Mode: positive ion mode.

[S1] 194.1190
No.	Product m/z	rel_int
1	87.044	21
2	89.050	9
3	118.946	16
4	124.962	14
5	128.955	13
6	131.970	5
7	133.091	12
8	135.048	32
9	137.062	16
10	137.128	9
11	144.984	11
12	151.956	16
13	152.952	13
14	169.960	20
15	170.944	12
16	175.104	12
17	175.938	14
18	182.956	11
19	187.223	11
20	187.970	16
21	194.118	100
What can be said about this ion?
Ion formula probably C11H16NO2+. This scan alone may not settle the call. Some main peaks are unassigned, so the spectrum may be mixed. It comes off at 0.7 min.

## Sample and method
Instrument: maXis
Run details: method: RP C18 LC-MS/MS positive, maXis qTOF; run type: blank
Data set: AMG 500 antibiotics 09222016
